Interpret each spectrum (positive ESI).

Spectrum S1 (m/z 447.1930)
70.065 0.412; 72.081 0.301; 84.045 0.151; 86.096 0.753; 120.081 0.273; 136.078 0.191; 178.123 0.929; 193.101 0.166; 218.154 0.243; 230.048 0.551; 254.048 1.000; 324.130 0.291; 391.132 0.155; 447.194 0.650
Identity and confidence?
Neutral losses: C4H8 to 391.132. By mass alone: 120.081 C8H10N+, 86.096 C5H12N+, 84.045 C4H6NO+, 72.081 C4H10N+, 70.065 C4H8N+. Formula: undetermined. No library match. Eluted at 2.5 min.

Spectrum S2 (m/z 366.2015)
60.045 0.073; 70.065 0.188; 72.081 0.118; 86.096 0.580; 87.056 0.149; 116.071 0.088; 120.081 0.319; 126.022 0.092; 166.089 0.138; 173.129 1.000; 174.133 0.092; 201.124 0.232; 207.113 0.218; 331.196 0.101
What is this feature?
Tentatively Ser-Ile-Phe, CCC(C)C(NC(=O)C(N)CO)C(=O)NC(Cc1ccccc1)C(=O)O or a related isomer (C18H27N3O5, [M+H]+). A better scan would help confirm this. Estimated probability 0.51. Eluted at 2.6 min.
Assigned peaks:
  207.113 C11H15N2O2+
  201.124 C9H17N2O3+
  173.129 C8H17N2O2+
  120.081 C8H10N+
  116.071 C5H10NO2+
  87.056 C3H7N2O+
  86.096 C5H12N+
  72.081 C4H10N+
  70.065 C4H8N+
  60.045 C2H6NO+

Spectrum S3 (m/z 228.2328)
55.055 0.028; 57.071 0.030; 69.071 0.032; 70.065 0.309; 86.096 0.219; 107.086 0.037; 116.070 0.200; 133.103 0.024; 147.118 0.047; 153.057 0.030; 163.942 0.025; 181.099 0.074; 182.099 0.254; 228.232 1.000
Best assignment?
Ion formula probably C14H30NO+. Estimated probability 0.76. Eluted at 2.5 min.
Assigned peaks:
  228.232 precursor
  107.086 C8H11+
  86.096 C5H12N+
  70.065 C4H8N+
  69.071 C5H9+
  57.071 C4H9+
  55.055 C4H7+

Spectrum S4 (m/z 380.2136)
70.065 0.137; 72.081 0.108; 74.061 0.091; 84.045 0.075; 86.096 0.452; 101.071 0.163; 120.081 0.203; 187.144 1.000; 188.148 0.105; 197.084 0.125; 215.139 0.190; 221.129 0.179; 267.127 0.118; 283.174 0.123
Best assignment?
By mass alone: 120.081 C8H10N+, 101.071 C4H9N2O+, 86.096 C5H12N+, 84.045 C4H6NO+, 74.061 C3H8NO+, 72.081 C4H10N+, 70.065 C4H8N+. Formula: undetermined. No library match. Eluted at 2.5 min.

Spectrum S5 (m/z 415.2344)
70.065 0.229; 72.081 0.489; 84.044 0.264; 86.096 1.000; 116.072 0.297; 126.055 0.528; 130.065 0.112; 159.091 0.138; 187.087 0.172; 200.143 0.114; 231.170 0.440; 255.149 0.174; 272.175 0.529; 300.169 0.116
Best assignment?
Tentatively CCC(C)C(NC(=O)C(N)Cc1c[nH]c2ccccc12)C(=O)N1CCCC1C(=O)O or a related isomer (C22H30N4O4, [M+H]+). Likely class: Carboxylic acids and derivatives. Estimated probability 0.51. Eluted at 2.6 min.
Possible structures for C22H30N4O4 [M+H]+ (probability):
  CCC(C)C(NC(=O)C(N)Cc1c[nH]c2ccccc12)C(=O)N1CCCC1C(=O)O, p=12%
  CC(C)CC(NC(=O)C(N)Cc1c[nH]c2ccccc12)C(=O)N1CCCC1C(=O)O, p=5%
  not listed, p=83%
Assigned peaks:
  300.169 C17H22N3O2+
  272.175 C16H22N3O+
  255.149 C16H19N2O+
  231.170 C11H23N2O3+
  200.143 C14H18N+
  187.087 C11H11N2O+
  159.091 C10H11N2+
  130.065 C9H8N+
  126.055 C6H8NO2+
  86.096 C5H12N+
  84.044 C4H6NO+
  72.081 C4H10N+
  70.065 C4H8N+

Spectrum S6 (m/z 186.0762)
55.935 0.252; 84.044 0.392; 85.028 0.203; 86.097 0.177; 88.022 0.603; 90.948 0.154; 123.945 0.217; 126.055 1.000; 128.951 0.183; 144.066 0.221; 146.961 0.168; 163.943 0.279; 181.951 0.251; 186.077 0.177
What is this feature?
Ion formula C8H12NO4+; adduct and structure open. Eluted at 2.5 min.

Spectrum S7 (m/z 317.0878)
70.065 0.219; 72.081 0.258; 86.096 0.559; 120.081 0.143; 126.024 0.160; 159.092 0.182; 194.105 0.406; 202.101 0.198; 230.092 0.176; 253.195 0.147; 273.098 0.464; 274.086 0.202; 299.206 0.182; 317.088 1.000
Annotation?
Ion formula probably C14H13N4O5+. The call may need more than this one scan. Eluted at 2.5 min.

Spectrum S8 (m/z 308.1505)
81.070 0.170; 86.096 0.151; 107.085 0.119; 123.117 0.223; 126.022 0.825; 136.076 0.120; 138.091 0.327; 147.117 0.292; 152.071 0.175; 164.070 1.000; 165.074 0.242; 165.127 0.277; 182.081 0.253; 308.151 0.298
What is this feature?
C13H26NO5S+; most likely C13H25NO5S as [M+H]+. No structure assigned. Estimated probability 0.83. Eluted at 2.5 min.
Assigned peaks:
  308.151 precursor
  165.127 C11H17O+
  164.070 C9H10NO2+
  152.071 C8H10NO2+
  147.117 C11H15+
  138.091 C8H12NO+
  136.076 C8H10NO+
  126.022 C2H8NO3S+
  123.117 C9H15+
  107.085 C8H11+
  86.096 C5H12N+
  81.070 C6H9+

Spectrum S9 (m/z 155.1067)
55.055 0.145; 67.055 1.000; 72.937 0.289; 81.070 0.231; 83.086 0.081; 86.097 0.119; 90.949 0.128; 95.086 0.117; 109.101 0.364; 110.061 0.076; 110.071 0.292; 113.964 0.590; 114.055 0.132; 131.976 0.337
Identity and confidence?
Neutral losses: CH2O2 to 109.101, C2H4O2 to 95.086. By mass alone: 109.101 C8H13+, 95.086 C7H11+, 86.097 C5H12N+, 83.086 C6H11+, 81.070 C6H9+, 67.055 C5H7+, 55.055 C4H7+. Formula: undetermined. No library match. Eluted at 2.6 min.

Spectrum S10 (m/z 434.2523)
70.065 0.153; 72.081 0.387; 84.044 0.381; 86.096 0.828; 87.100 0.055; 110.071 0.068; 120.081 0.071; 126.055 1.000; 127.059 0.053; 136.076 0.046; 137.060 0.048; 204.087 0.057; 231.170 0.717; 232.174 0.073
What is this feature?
C19H36N3O8+; most likely C19H35N3O8 as [M+H]+. No structure assigned. Estimated probability 0.88. Eluted at 2.5 min.
Assigned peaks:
  231.170 C11H23N2O3+
  204.087 C8H14NO5+
  137.060 C8H9O2+
  136.076 C8H10NO+
  126.055 C6H8NO2+
  120.081 C8H10N+
  110.071 C5H8N3+
  86.096 C5H12N+
  84.044 C4H6NO+
  72.081 C4H10N+
  70.065 C4H8N+

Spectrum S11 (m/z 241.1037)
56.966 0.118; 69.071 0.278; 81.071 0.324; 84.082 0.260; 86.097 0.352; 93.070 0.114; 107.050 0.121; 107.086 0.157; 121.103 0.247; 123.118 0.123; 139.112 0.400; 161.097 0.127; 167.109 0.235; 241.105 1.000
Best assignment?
By mass alone: 81.071 C6H9+, 69.071 C5H9+. Formula: undetermined. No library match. Eluted at 2.6 min.

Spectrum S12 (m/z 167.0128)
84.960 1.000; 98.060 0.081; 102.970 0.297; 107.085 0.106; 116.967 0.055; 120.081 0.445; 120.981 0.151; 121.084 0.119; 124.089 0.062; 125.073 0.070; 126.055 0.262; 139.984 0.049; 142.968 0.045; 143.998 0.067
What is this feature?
Probably not a sample metabolite as such: calcium adduct ion, CaC5H7N2O2+. A better scan would help confirm this. Estimated probability 0.84. Eluted at 2.5 min.

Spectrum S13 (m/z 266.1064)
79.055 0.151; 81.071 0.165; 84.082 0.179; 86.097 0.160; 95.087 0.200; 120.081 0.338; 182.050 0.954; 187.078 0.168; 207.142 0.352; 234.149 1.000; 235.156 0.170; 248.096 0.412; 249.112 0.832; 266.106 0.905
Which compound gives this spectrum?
C11H16N5OS+; most likely C11H15N5OS as [M+H]+. No structure assigned. Estimated probability 0.75. Eluted at 2.6 min.
Possible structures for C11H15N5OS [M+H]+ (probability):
  CSc1nc(NCC=C(C)CO)c2[nH]cnc2n1, p=50%
  not listed, p=50%
Assigned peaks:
  266.106 precursor
  248.096 C11H14N5S+ (loss of H2O)
  182.050 C6H8N5S+ (loss of C5H8O)
  120.081 C8H10N+
  95.087 C7H11+
  86.097 C5H12N+
  84.082 C5H10N+
  81.071 C6H9+
  79.055 C6H7+

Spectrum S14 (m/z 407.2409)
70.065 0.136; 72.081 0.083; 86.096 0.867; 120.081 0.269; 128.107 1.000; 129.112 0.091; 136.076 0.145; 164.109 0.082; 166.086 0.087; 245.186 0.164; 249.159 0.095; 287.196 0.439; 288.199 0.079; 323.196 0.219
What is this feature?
By mass alone: 120.081 C8H10N+, 86.096 C5H12N+, 72.081 C4H10N+, 70.065 C4H8N+. Formula: undetermined. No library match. Eluted at 2.5 min.

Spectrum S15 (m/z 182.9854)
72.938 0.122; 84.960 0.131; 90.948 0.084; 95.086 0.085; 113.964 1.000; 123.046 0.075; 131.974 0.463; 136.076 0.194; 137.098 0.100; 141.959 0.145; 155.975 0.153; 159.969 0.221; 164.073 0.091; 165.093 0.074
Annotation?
Probably not a sample metabolite as such: iron adduct ion, FeC5H7N2O2+. Estimated probability 0.95. Eluted at 2.5 min.

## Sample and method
Species: Mus musculus
Instrument: Q-Exactive
Preparation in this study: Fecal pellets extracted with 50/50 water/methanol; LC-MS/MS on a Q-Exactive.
Sample metadata: medium: high-fat diet; extract: 50/50 water/methanol; cage: 3; dose: 8 weeks; treatment: room air control; genotype: LDLR knockout; latitude and longitude as deposited: 32.84 N, 117.26 W; material: feces; time: collection 15; setting: On counter
Data set: Mouse Fecal Metabolites
Repository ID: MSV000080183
